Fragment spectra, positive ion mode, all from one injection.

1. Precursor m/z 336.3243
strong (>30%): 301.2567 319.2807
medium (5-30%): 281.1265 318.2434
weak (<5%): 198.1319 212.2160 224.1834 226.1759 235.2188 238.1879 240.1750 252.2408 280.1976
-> Composition C22H42NO+; not identified further. This scan alone may not settle the call. Some main peaks are unassigned, so the spectrum may be mixed. It comes off at 21.3 min.

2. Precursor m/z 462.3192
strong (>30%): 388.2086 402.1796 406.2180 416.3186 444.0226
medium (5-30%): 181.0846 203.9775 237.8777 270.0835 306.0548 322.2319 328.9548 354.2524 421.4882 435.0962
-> Ion formula probably C27H44NO5+. It comes off at 21.5 min.

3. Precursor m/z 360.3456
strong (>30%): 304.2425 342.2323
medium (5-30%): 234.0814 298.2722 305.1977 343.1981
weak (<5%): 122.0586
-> Ion formula probably C21H46NO3+. This scan alone may not settle the call. Some main peaks are unassigned, so the spectrum may be mixed. It comes off at 21.0 min.

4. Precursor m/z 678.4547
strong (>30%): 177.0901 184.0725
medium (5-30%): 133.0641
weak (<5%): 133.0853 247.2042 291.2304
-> Tentative formulas, best first: C38H64NO9+ (score 0.84, explains 93%). The first would be C38H63NO9 as [M+H]+. Under C38H64NO9+: peaks explained: 177.0901 C11H13O2+, 133.0641 C9H9O+. It comes off at 21.1 min.

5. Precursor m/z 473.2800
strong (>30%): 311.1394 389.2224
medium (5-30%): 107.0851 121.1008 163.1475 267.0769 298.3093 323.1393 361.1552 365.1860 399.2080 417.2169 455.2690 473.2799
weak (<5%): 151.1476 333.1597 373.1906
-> Mass differences fit H2O to 455.2690, C4H8 to 417.2169. Low-mass fragments fit 163.1475 C12H19+, 121.1008 C9H13+, 107.0851 C8H11+. Tentative formulas, best first: C28H42O4P+ (score 0.27, explains 96%). It comes off at 21.1 min.

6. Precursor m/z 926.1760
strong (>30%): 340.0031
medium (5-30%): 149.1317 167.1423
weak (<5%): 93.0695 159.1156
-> Low-mass fragments fit 167.1423 C11H19O+, 149.1317 C11H17+. It comes off at 21.0 min.

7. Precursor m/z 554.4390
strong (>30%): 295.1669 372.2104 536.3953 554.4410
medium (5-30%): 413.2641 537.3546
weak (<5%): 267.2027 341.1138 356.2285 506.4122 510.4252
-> Composition C32H60NO6+; not identified further. This scan alone may not settle the call. It comes off at 21.0 min.

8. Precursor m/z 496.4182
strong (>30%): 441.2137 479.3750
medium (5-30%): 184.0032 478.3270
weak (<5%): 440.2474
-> Ion formula probably C26H58NO7+. This scan alone may not settle the call. Some main peaks are unassigned, so the spectrum may be mixed. It comes off at 21.0 min.

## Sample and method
Species: Homo sapiens
Acquired on: LTQ Orbitrap Velos
Preparation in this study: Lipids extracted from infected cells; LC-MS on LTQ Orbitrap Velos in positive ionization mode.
Dose: MOI 5
Strain: 2B4
Treatment: icSARS-CoV delta ORF6 mutant infection
Time: 60 h post-infection
Material: cells
Method: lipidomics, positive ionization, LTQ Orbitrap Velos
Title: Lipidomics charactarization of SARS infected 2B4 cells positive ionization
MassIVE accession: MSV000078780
